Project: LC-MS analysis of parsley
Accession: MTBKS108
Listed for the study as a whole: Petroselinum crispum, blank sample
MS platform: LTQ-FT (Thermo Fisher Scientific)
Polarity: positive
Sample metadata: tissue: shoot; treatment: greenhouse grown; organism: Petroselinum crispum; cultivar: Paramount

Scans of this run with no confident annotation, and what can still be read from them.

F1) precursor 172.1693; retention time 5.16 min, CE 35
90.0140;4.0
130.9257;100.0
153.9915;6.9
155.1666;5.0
Tentative composition C10H22NO+. Much of the strong signal is not assigned to this ion. The spectrum may be mixed.

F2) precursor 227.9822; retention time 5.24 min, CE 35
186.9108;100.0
Likely inorganic or metal-containing ion. A better scan would help confirm this. (p = 0.78)

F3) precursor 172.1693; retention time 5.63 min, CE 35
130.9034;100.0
Tentative composition C10H22NO+. Much of the strong signal is not assigned to this ion.

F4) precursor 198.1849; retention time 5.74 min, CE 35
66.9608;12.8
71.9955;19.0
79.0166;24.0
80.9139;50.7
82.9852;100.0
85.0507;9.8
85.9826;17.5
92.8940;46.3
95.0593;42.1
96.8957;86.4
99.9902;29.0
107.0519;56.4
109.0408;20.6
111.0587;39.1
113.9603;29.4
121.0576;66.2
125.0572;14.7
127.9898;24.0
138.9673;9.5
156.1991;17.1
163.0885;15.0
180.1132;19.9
Tentative composition C12H24NO+. Much of the strong signal is not assigned to this ion.

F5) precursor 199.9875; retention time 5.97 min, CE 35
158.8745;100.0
Likely inorganic or metal-containing ion. (p = 0.65)

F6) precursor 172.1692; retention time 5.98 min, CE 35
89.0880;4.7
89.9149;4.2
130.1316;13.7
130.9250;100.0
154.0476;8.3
Tentative composition C10H22NO+. A better scan would help confirm this. Much of the strong signal is not assigned to this ion.

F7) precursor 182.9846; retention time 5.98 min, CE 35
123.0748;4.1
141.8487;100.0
Likely inorganic or metal-containing ion. (p = 0.65)

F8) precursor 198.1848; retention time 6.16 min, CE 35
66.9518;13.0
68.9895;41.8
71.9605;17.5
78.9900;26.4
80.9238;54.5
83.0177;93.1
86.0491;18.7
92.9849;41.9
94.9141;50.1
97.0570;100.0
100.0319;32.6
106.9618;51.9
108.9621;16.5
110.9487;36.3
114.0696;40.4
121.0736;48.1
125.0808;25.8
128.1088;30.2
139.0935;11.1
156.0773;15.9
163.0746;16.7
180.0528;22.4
Tentative composition C12H24NO+. Much of the strong signal is not assigned to this ion. The spectrum may be mixed.

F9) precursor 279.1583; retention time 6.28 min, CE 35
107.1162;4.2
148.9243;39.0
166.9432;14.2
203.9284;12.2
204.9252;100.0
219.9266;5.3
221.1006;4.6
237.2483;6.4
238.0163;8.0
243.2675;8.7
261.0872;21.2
Tentative composition C16H23O4+. A better scan would help confirm this. Much of the strong signal is not assigned to this ion.

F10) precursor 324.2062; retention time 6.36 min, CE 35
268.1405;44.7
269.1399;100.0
Tentative composition C20H26N3O+. A better scan would help confirm this. Much of the strong signal is not assigned to this ion.

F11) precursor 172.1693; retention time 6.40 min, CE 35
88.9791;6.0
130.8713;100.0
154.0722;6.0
Tentative composition C10H22NO+. A better scan would help confirm this. Much of the strong signal is not assigned to this ion.

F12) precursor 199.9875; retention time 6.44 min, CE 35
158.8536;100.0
Likely inorganic or metal-containing ion. (p = 0.65) The spectrum may be mixed.

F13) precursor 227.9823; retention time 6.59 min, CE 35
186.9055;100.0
Likely inorganic or metal-containing ion. (p = 0.65)

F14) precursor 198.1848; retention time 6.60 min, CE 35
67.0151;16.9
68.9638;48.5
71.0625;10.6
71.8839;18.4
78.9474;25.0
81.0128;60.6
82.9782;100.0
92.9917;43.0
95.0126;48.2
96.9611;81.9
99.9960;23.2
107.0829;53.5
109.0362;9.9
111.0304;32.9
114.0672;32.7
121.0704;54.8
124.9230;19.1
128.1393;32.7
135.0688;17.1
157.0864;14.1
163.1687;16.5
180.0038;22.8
Tentative composition C12H24NO+. Much of the strong signal is not assigned to this ion.

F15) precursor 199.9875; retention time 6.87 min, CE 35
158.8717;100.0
Likely inorganic or metal-containing ion. A better scan would help confirm this. (p = 0.78)

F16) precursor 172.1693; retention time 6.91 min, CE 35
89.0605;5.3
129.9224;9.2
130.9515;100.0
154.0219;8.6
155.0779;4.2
Tentative composition C10H22NO+. Much of the strong signal is not assigned to this ion.

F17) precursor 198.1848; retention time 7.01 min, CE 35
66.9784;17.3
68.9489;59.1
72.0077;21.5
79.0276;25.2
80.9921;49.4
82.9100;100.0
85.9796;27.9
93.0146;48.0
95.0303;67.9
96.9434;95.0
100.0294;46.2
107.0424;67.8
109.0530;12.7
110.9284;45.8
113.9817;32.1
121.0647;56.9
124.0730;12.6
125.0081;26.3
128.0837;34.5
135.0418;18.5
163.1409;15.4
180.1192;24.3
Tentative composition C12H24NO+. Much of the strong signal is not assigned to this ion.

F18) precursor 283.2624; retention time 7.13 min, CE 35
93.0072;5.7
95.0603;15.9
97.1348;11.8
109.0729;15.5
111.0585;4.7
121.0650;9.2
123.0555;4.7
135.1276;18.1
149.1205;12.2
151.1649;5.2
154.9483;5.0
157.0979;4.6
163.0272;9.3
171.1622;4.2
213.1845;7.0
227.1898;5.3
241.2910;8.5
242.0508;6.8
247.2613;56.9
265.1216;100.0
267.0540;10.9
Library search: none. No confident formula. The spectrum may be mixed.

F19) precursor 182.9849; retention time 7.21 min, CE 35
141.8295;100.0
Likely inorganic or metal-containing ion. (p = 0.65)

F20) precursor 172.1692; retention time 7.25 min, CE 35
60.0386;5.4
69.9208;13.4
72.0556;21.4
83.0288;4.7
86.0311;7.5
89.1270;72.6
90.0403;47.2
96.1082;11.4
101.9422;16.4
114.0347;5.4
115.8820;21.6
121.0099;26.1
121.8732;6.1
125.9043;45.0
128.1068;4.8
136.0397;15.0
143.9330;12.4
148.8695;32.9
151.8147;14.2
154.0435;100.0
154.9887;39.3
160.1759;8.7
Tentative composition C10H22NO+. Much of the strong signal is not assigned to this ion.

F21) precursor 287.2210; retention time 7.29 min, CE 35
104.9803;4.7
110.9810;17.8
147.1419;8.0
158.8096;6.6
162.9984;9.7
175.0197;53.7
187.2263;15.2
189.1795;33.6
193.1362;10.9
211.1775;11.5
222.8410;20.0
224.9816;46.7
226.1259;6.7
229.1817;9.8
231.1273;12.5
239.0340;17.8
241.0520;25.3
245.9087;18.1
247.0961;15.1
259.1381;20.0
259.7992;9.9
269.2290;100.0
Tentative composition C16H31O4+. A better scan would help confirm this. Much of the strong signal is not assigned to this ion.

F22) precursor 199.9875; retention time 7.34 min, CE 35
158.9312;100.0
Likely inorganic or metal-containing ion. (p = 0.80)
